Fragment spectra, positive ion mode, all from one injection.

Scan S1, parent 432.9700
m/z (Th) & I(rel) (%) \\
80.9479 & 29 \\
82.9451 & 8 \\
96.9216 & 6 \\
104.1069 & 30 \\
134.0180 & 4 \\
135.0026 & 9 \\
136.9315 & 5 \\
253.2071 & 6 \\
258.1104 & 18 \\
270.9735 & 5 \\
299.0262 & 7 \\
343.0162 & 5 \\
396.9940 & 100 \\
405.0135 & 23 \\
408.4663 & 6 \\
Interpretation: Losses from the precursor: HCl to 396.9940. Fragments with one fitting formula: 104.1069 C5H14NO+. No confident formula. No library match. Retention 0.3 min.

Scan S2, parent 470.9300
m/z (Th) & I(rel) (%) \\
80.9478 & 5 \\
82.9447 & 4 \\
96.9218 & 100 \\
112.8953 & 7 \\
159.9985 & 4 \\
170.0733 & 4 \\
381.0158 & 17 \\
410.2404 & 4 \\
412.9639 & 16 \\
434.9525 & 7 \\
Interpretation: Reads as inorganic or metal-containing ion. Confidence 0.80. Retention 0.3 min.

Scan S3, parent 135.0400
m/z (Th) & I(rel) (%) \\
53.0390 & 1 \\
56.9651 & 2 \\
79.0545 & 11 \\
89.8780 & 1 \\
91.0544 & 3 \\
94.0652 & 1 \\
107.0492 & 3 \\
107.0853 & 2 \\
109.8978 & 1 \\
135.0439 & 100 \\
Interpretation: Fragments with one fitting formula: 79.0545 C6H7+. No confident formula. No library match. Retention 2.4 min.

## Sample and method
Source: Homo sapiens
MS platform: Q Exactive
Run details: method: C18 positive mode Q Exactive; time: Visit1; extract: methanol-water (4:1); material: blood plasma; clinical group: sleep deprivation; sampling clock time: 5:20
Dataset: ONR Primary - Human-Plasma
Accession: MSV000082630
